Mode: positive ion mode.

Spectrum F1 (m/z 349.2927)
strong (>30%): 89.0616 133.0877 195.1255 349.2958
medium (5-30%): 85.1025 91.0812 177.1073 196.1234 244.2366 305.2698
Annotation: Composition C19H41O5+; not identified further. This scan alone may not settle the call. Some main peaks are unassigned, so the spectrum may be mixed. It comes off at 2.5 min.

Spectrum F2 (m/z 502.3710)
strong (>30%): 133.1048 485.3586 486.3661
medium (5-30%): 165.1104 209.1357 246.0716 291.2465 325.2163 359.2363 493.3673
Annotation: Best ion formula, uncertain: C27H52NO7+. This scan alone may not settle the call. Some main peaks are unassigned, so the spectrum may be mixed. It comes off at 2.6 min.

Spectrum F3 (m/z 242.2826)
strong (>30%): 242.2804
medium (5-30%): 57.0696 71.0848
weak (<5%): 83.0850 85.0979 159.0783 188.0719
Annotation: Formula candidates: C16H36N+ (71% of fragment height). Under C16H36N+: fragment formulas: 83.0850 C6H11+, 71.0848 C5H11+, 57.0696 C4H9+. It comes off at 2.6 min.

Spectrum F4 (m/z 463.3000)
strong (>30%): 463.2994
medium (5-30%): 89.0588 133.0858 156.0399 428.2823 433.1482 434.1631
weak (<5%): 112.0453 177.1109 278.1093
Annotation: Likely formula C25H44O6 ([M+Na]+, ion C25H44NaO6+). This scan alone may not settle the call. Estimated probability 0.84. It comes off at 2.6 min.
Possible structures for C25H44O6 [M+Na]+ (probability): CCCCCCC(C)(C)c1ccc(OCCOCCOCCOCCOCCO)cc1 (0.19) | CCC(C)(C)CC(C)(C)c1ccc(OCCOCCOCCOCCOCCO)cc1 (in silico) (0.03) | other (0.78)

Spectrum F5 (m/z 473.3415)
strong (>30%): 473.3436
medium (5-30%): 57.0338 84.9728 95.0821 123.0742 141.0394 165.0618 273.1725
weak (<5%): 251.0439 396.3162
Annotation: Composition C24H50NaO7+; not identified further. This ion alone may not settle the call. It comes off at 2.6 min.

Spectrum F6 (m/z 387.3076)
strong (>30%): 57.0335 [C3H5O+] 57.0693 [C4H9+]
medium (5-30%): 55.0546 [C4H7+] 67.0528 [C5H7+] 71.0867 [C5H11+] 75.0444 [C3H7O2+] 81.0702 [C6H9+] 85.1001 [C6H13+] 95.0854 [C7H11+]
weak (<5%): 69.0682 [C5H9+]
Annotation: Likely formula C22H42O5 ([M+H]+, ion C22H43O5+). Estimated probability 0.81. It comes off at 2.6 min.

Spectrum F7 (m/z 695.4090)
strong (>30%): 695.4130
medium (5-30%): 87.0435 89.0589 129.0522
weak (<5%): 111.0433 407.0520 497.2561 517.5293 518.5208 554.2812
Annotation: Small ions: 89.0589 C4H9O2+, 87.0435 C4H7O2+. It comes off at 2.7 min.

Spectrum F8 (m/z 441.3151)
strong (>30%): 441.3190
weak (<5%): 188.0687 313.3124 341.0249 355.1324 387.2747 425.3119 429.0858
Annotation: Reads as siloxane background ion. This scan alone may not settle the call. Estimated probability 0.93. It comes off at 2.7 min.

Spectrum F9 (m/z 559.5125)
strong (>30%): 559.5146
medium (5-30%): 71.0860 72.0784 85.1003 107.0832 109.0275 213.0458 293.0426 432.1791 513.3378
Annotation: Best ion formula, uncertain: C34H68N2NaO2+. This ion alone may not settle the call. It comes off at 2.8 min.

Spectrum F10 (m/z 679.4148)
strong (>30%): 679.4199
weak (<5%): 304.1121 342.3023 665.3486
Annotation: Composition C39H60NaO8+; not identified further. This ion alone may not settle the call. It comes off at 2.8 min.

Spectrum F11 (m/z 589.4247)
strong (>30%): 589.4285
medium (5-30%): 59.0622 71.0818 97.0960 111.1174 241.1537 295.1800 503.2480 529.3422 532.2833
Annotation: Best ion formula, uncertain: C30H62NaO9+. This ion alone may not settle the call. It comes off at 2.8 min.

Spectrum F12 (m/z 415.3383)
strong (>30%): 75.0443 [C3H7O2+] 131.0706 [C6H11O3+] 415.3402 [C24H47O5+ (precursor)]
medium (5-30%): 57.0693 [C4H9+] 71.0855 [C5H11+] 81.0690 [C6H9+] 123.1163 [C9H15+] 137.1295 249.2599 267.2664 [C18H35O+]
Annotation: Likely formula C24H46O5 ([M+H]+, ion C24H47O5+). Likely class: Glycerolipids. This scan alone may not settle the call. Estimated probability 0.91. It comes off at 2.9 min.

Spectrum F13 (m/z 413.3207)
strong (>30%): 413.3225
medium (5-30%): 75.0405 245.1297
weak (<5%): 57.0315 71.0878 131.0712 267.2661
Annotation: Best ion formula, uncertain: C24H45O5+. This scan alone may not settle the call. It comes off at 2.9 min.

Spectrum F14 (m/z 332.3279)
strong (>30%): 91.0542 [C7H7+] 240.2690 [C16H34N+ (loss of C7H8)] 332.3295 [C23H42N+ (precursor)]
medium (5-30%): 58.0655 [C3H8N+] 79.0583 92.0576 119.0746 119.0858 [C9H11+] 141.1439 241.2712
Annotation: [M]+ of C23H42N; probably Benzyl-dimethyl-tetradecylammonium, CCCCCCCCCCCCCC[N+](C)(C)Cc1ccccc1 or a near isomer. Likely class: Benzene and substituted derivatives. This scan alone may not settle the call. Estimated probability 0.89. It comes off at 2.9 min.
Possible structures for C23H42N [M]+ (probability): Benzyl-dimethyl-tetradecylammonium, CCCCCCCCCCCCCC[N+](C)(C)Cc1ccccc1 (0.89) | other (0.11)

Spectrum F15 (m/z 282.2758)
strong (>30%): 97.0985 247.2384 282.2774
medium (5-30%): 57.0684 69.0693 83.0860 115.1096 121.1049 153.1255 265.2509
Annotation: Best ion formula, uncertain: C18H36NO+. It comes off at 3.0 min.

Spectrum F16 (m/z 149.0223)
strong (>30%): 65.0386 [C5H5+ (loss of C3O3)]
medium (5-30%): 65.3191 92.0267
Annotation: Composition C8H5O3+; not identified further. Estimated probability 0.92. It comes off at 3.1 min.

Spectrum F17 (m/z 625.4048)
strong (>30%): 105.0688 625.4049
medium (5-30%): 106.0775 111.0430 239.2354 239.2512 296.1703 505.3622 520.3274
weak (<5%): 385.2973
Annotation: Formula candidates: C31H62O10P+ (94% of fragment height). It comes off at 3.2 min.

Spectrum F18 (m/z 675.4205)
strong (>30%): 675.4188 [C40H60NaO7+ (precursor)]
medium (5-30%): 69.0327 [C4H5O+] 115.0696 556.3746
weak (<5%): 149.0377 290.9094 341.2948 370.2116
Annotation: Likely formula C40H60O7 ([M+Na]+, ion C40H60NaO7+). This scan alone may not settle the call. Estimated probability 0.71. It comes off at 3.3 min.

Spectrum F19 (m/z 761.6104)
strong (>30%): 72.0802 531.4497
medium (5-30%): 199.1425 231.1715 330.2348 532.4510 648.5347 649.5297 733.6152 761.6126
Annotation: Mass differences fit CO to 733.6152. Small ions: 72.0802 C4H10N+. It comes off at 3.4 min.

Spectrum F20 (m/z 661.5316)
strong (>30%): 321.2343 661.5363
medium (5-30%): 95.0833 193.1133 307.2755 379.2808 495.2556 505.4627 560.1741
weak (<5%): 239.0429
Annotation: Best ion formula, uncertain: C39H74NaO6+. This scan alone may not settle the call. It comes off at 3.7 min.

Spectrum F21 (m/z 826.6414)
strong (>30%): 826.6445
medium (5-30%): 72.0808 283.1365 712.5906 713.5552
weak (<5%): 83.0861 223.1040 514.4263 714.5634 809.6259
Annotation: Small ions: 83.0861 C6H11+, 72.0808 C4H10N+. It comes off at 3.7 min.

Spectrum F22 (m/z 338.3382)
strong (>30%): 57.0700 [C4H9+] 69.0697 [C5H9+] 81.0692 [C6H9+] 83.0850 [C6H11+] 85.1011 [C6H13+] 97.1022 [C7H13+] 100.0755 [C5H10NO+] 109.1011 [C8H13+] 135.1173 [C10H15+] 338.3418 [C22H44NO+ (precursor)]
Annotation: Best ion formula, uncertain: C22H44NO+. Estimated probability 0.80. It comes off at 3.7 min.

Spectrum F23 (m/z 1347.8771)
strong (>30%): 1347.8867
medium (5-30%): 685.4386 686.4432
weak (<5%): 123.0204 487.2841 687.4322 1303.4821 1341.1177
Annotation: Composition C84H126NaO8P2+; not identified further. This ion alone may not settle the call. It comes off at 3.8 min.

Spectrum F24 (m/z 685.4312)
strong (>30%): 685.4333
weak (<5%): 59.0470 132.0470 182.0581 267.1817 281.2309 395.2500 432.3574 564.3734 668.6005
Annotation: Composition C42H63NaO4P+; not identified further. This ion alone may not settle the call. It comes off at 3.9 min.

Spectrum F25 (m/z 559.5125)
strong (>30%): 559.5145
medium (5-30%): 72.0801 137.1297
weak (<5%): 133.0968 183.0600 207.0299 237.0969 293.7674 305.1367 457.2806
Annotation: Best ion formula, uncertain: C34H68N2NaO2+. This ion alone may not settle the call. It comes off at 4.0 min.

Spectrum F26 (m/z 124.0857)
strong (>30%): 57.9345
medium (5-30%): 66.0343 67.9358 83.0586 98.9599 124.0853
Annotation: Best ion formula, uncertain: C6H10N3+. Some main peaks are unassigned, so the spectrum may be mixed. It comes off at 4.0 min.

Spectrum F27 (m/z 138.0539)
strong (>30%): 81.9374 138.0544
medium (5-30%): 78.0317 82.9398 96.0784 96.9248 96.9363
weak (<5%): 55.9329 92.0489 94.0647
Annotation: Best ion formula, uncertain: C7H8NO2+. It comes off at 4.1 min.

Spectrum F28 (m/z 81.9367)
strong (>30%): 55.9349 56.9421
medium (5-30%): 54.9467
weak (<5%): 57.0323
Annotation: Reads as inorganic or metal-containing ion. Estimated probability 0.80. It comes off at 4.1 min.

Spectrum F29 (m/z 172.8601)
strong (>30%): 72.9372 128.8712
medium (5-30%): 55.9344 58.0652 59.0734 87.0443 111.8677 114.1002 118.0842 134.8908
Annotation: Reads as inorganic or metal-containing ion. Estimated probability 0.80. It comes off at 4.1 min.

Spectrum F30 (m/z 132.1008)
strong (>30%): 58.0653 [C3H8N+ (loss of C3H6O2)] 59.0723 132.1005 [C6H14NO2+ (precursor)]
medium (5-30%): 55.0184 [C3H3O+ (loss of C3H11NO)] 60.0803 [C3H10N+ (loss of C3H4O2)] 73.0273 [C3H5O2+ (loss of C3H9N)] 77.0383 107.0488
Annotation: [M+H]+ of C6H13NO2; a weak lead is Beta-alanine betaine, C[N+](C)(C)CCC(=O)[O-] or something close to it. Estimated probability 0.52. It comes off at 4.4 min.
Possible structures for C6H13NO2 [M+H]+ (probability): Beta-alanine betaine, C[N+](C)(C)CCC(=O)[O-] (0.45) | other (0.55)

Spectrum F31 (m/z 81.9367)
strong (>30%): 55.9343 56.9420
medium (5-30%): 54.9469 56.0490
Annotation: Reads as inorganic or metal-containing ion. Estimated probability 0.80. It comes off at 4.4 min.

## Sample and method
Sample origin: Antarctic bacteria
Mass spectrometer: Agilent QTOF
Study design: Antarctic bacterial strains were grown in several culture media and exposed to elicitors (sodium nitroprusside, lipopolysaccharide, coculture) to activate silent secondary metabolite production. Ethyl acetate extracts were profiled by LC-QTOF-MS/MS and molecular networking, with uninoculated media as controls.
Run details: medium: R2YE; treatment: sodium nitroprusside (SNP)
Title: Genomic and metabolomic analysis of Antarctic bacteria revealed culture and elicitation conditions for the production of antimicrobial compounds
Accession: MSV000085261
